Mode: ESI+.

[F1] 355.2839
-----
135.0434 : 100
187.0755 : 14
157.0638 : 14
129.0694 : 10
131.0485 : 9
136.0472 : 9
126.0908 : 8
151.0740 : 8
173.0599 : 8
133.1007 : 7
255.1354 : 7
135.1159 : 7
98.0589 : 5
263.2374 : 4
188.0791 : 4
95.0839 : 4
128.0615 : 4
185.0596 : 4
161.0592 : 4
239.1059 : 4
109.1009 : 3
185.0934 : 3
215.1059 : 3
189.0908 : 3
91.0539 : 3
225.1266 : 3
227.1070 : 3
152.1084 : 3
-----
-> Fragments with one fitting formula: 135.1159 C10H15+, 133.1007 C10H13+, 129.0694 C10H9+, 126.0908 C7H12NO+. No formula scored well. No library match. Observed at 7.2 min.

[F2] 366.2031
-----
366.2031 : 100 "precursor"
135.0435 : 34
255.1375 : 12 "C17H19O2+"
112.0755 : 9 "C6H10NO+ from *C(=O)N1CCCCC1"
140.1074 : 5
86.0950 : 4 "C5H12N+ from *N1CCCCC1"
165.0544 : 4 "C9H9O3+"
215.1058 : 3 "C14H15O2+"
133.1003 : 3 "C10H13+"
246.1834 : 2 "C16H24NO+"
149.0201 : 2 "C6H6NaO3+"
187.0748 : 2 "C12H11O2+"
161.0586 : 2 "C10H9O2+ from *CC=Cc1ccc2c(c1)OCO2"
227.1069 : 2
185.0942 : 2 "C13H13O+"
173.0578 : 2
283.1318 : 1
225.1281 : 1
141.1095 : 1
136.0456 : 1
159.0454 : 1
239.0934 : 1
84.0825 : 1
241.1227 : 1
131.0487 : 1
350.3078 : 1
91.0533 : 1
185.0559 : 1
-----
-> Likely Piperolein B, O=C(CCCCCCC=Cc1ccc2c(c1)OCO2)N1CCCCC1 (C21H29NO3, [M+Na]+). Another ion of the same compound would help confirm this. Estimated probability 0.76. Observed at 7.4 min.

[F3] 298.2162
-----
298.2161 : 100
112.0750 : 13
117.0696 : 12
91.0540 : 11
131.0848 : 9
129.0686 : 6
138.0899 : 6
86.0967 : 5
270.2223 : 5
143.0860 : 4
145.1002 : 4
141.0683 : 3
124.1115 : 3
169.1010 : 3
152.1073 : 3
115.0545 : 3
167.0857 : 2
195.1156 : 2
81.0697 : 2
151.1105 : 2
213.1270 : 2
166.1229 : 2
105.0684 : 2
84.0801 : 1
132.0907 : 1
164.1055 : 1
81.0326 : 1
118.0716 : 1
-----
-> Formula candidates: C20H28NO+, score 0.78. If right, neutral C20H27NO, [M+H]+. Assuming C20H28NO+: fragment formulas: 213.1270 C15H17O+, 195.1156 C15H15+, 169.1010 C13H13+, 167.0857 C13H11+, 164.1055 C10H14NO+, 151.1105 C10H15O+, 145.1002 C11H13+, 141.0683 C11H9+, 138.0899 C8H12NO+, 131.0848 C10H11+, 129.0686 C10H9+, 124.1115 C8H14N+, 117.0696 C9H9+, 115.0545 C9H7+, 112.0750 C6H10NO+, 91.0540 C7H7+, 86.0967 C5H12N+, 84.0801 C5H10N+, 81.0697 C6H9+, 81.0326 C5H5O+. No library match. Observed at 7.4 min.

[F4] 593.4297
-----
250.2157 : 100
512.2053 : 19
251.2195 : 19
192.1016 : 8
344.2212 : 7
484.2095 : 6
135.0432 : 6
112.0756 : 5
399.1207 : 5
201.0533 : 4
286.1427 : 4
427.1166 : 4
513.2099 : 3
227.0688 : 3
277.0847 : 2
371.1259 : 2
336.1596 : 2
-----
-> Fragments with one fitting formula: 112.0756 C6H10NO+. Formula candidates: C37H57N2O4+, score 0.11. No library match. Observed at 7.5 min.

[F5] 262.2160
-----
107.0488 : 100 "C7H7O+"
262.2160 : 68 "precursor"
151.0987 : 65 "C9H13NO+•"
112.0748 : 38 "C6H10NO+"
79.0543 : 12 "C6H7+"
138.0907 : 11 "C8H12NO+"
152.1022 : 10
105.0448 : 9
177.1245 : 8
234.2193 : 7 "C16H28N+"
150.0914 : 6 "C9H12NO+"
121.0639 : 6 "C8H9O+"
122.0965 : 6 "C8H12N+"
69.0704 : 6 "C5H9+"
108.0518 : 6
166.1221 : 6 "C10H16NO+"
93.0674 : 5
178.1214 : 5 "C11H16NO+"
91.0529 : 5 "C7H7+"
194.1902 : 5 "C13H24N+"
86.0958 : 5 "C5H12N+"
107.0844 : 5 "C8H11+"
134.0962 : 4 "C9H12N+"
150.1277 : 4 "C10H16N+"
95.0467 : 4
124.1126 : 4
140.1050 : 4
84.0812 : 3
-----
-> Tentatively the lipid FA 12:3 amide of piperidine (C17H27NO, [M+H]+). Estimated probability 0.82. Observed at 7.6 min.

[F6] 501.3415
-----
252.2315 : 100 "C16H30NO+"
409.2969 : 12 "C27H39NO2+•"
253.2341 : 10
112.0728 : 9
109.0262 : 8
265.2519 : 8 "C18H33O+"
339.2883 : 8 "C21H39O3+"
135.1152 : 8 "C10H15+"
135.0423 : 6
99.0451 : 6
81.0348 : 5
127.0394 : 5
95.0854 : 5 "C7H11+"
366.0930 : 5
250.2180 : 5
149.0197 : 4
133.1025 : 4
410.2951 : 4
201.0560 : 4
81.0693 : 4
149.1317 : 4
286.1429 : 3
83.0839 : 3
266.2531 : 3
262.2202 : 3
379.2373 : 3
103.0406 : 3
163.1220 : 3
-----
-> Best ion formula, uncertain: C28H45N4O4+. Estimated probability 0.55. Observed at 7.6 min.

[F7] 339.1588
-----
203.0332 : 100 "C11H7O4+"
147.0430 : 15 "C9H7O2+"
137.1309 : 14 "C10H17+"
204.0380 : 12
95.0853 : 9 "C7H11+"
175.0390 : 9 "C10H7O3+"
81.0703 : 6 "C6H9+"
243.0636 : 6 "C14H11O4+"
320.2954 : 6
135.0424 : 5
201.0176 : 4
131.0482 : 3
161.0603 : 3
157.0259 : 3
185.0212 : 3
86.0961 : 3
215.0300 : 3
229.0534 : 3
149.0204 : 2
321.3013 : 2
202.0251 : 2
-----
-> [M+H]+ of C21H22O4; a weak lead is 8-geranyloxypsoralen, CC(C)=CCCC(C)=CCOc1c2occc2cc2ccc(=O)oc12 or something close to it. Class: Coumarins and derivatives. Estimated probability 0.70. Observed at 7.7 min.
Structure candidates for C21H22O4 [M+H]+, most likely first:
0.26 8-geranyloxypsoralen, CC(C)=CCCC(C)=CCOc1c2occc2cc2ccc(=O)oc12
0.08 CC1=C(COc2c3occc3cc3ccc(=O)oc23)CC(C)(C)CC1
0.66 other

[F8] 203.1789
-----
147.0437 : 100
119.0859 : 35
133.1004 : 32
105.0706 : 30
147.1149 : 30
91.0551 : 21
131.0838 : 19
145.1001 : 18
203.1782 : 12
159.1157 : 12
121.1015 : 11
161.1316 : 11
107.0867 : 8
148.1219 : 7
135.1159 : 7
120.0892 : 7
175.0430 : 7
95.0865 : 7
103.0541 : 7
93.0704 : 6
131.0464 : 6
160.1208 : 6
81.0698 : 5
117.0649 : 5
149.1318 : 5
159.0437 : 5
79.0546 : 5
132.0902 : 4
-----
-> Ion formula C15H23+; adduct and structure open. May be an in-source fragment. Observed at 7.7 min.

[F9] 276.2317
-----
276.2316 : 100 "precursor"
98.0595 : 39 "C5H8NO+"
124.0749 : 24 "C7H10NO+"
79.0541 : 17 "C6H7+"
93.0697 : 16 "C7H9+"
121.0996 : 14 "C9H13+"
150.0891 : 13
126.0905 : 13 "C7H12NO+"
152.1071 : 11 "C9H14NO+"
107.0836 : 10
178.1252 : 9
105.0457 : 9
91.0539 : 9 "C7H7+"
135.1146 : 7
95.0854 : 7 "C7H11+"
105.0688 : 7 "C8H9+"
110.0951 : 7 "C7H12N+"
107.0485 : 7 "C7H7O+"
138.0913 : 7 "C8H12NO+"
135.0434 : 6
177.1619 : 6
81.0699 : 6 "C6H9+"
164.1071 : 5 "C10H14NO+"
137.0838 : 5 "C8H11NO+•"
140.1053 : 5
81.0347 : 5
166.1210 : 5 "C10H16NO+"
95.0490 : 5 "C6H7O+"
-----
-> Tentatively the lipid FA 14:3 amide of pyrrolidine (C18H29NO, [M+H]+). Estimated probability 0.75. Observed at 7.7 min.

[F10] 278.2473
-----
278.2463 : 100 "precursor"
98.0591 : 58 "C5H8NO+"
95.0860 : 33 "C7H11+"
276.2309 : 28
81.0704 : 27 "C6H9+"
79.0547 : 27 "C6H7+"
150.0908 : 26 "C9H12NO+"
107.0845 : 25 "C8H11+"
121.0993 : 20
165.1156 : 17
107.0486 : 14 "C7H7O+"
128.1075 : 13
180.1382 : 12 "C11H18NO+"
152.1066 : 12 "C9H14NO+"
166.1185 : 12
135.1173 : 11
177.1630 : 11 "C13H21+"
124.0745 : 11 "C7H10NO+"
93.0687 : 10 "C7H9+"
110.0584 : 10
126.0919 : 10
135.0809 : 9
154.1219 : 9 "C9H16NO+"
81.0326 : 9 "C5H5O+"
163.1458 : 9
167.1281 : 8
96.0424 : 8
112.0750 : 8 "C6H10NO+"
-----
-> Tentatively the lipid FA 14:3 amide of isobutylamine (C18H31NO, [M+H]+). Estimated probability 0.60. Observed at 7.8 min.

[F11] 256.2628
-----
200.2006 : 100 "C12H26NO+"
254.2465 : 88
256.2632 : 49 "precursor"
201.2038 : 8
102.0922 : 7
88.0753 : 3
72.0803 : 3
126.0873 : 2
142.1210 : 2
-----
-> Likely formula C16H33NO ([M+H]+, ion C16H34NO+). Estimated probability 0.96. Observed at 7.9 min.
Structure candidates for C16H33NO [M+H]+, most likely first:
0.11 CCCCCCCCCCCC(=O)NCC(C)C
0.04 N-butyldodecanamide, CCCCCCCCCCCC(=O)NCCCC
0.85 other

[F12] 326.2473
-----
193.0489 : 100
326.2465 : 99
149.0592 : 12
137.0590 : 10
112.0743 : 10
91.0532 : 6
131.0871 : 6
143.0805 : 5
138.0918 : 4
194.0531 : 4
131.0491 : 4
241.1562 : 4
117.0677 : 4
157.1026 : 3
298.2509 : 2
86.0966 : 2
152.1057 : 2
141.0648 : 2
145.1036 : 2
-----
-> Fragments with one fitting formula: 91.0532 C7H7+. No formula scored well. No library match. Observed at 8.1 min.

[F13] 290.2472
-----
290.2470 : 100 "precursor"
112.0756 : 27 "C6H10NO+"
135.0430 : 26
138.0908 : 18 "C8H12NO+"
288.1579 : 10
121.1016 : 9 "C9H13+"
93.0693 : 9 "C7H9+"
140.1049 : 8
79.0543 : 7 "C6H7+"
124.1111 : 6 "C8H14N+"
86.0977 : 6
107.0854 : 6 "C8H11+"
95.0853 : 5 "C7H11+"
152.1085 : 5
135.1164 : 5 "C10H15+"
81.0705 : 4 "C6H9+"
166.1212 : 4 "C10H16NO+"
262.2528 : 4 "C18H32N+"
192.1389 : 4
154.1196 : 4
107.0489 : 4 "C7H7O+"
81.0331 : 3 "C5H5O+"
202.0565 : 3
113.0804 : 3
178.1247 : 3
203.0592 : 3
136.0458 : 3
84.0814 : 3 "C5H10N+"
-----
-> Likely the lipid FA 14:3 amide of piperidine (C19H31NO, [M+H]+). Estimated probability 0.74. Observed at 8.2 min.

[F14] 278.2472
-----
278.2470 : 100 "precursor"
98.0596 : 14 "C5H8NO+"
124.0748 : 7 "C7H10NO+"
81.0334 : 6 "C5H5O+"
152.1066 : 4 "C9H14NO+"
250.2518 : 3 "C17H32N+"
110.0968 : 3 "C7H12N+"
207.1732 : 3 "C14H23O+"
224.2382 : 3
150.0914 : 3 "C9H12NO+"
138.0904 : 2 "C8H12NO+"
95.0850 : 2 "C7H11+"
81.0704 : 2 "C6H9+"
165.1143 : 2 "C10H15NO+•"
109.1015 : 2 "C8H13+"
95.0483 : 2 "C6H7O+"
139.0976 : 1
136.0761 : 1
72.0813 : 1 "C4H10N+"
166.1209 : 1 "C10H16NO+"
137.0866 : 1
151.0975 : 1
124.1109 : 1 "C8H14N+"
140.1066 : 1 "C8H14NO+"
126.0904 : 1 "C7H12NO+"
108.0820 : 1
133.0992 : 1
93.0706 : 1
-----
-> Tentatively the lipid FA 14:2 amide of pyrrolidine (C18H31NO, [M+H]+). Estimated probability 0.57. Observed at 8.3 min.

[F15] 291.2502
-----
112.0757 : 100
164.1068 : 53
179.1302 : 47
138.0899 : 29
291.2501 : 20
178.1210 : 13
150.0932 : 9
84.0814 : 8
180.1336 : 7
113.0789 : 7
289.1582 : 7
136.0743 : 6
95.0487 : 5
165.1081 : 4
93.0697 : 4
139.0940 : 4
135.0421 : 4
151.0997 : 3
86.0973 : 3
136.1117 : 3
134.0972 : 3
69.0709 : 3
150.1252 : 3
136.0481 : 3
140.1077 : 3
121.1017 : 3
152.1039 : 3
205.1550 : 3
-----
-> No formula scored well. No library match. Observed at 8.3 min.

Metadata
Source given for the study: food metagenome
Mass spectrometer: maXis
Study design: Untargeted metabolomics of diverse complex food samples, including condiments, sauces, spices and sweeteners, extracted with ethanol. The study is a survey of food chemistry with no designed group comparison.
Preparation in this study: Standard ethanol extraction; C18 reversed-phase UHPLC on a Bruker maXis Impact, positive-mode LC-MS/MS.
This injection: extract: ethanol; method: C18 RP-UHPLC, positive mode, maXis Impact
Dataset: GFOP - Food - Plate10 complex condiments
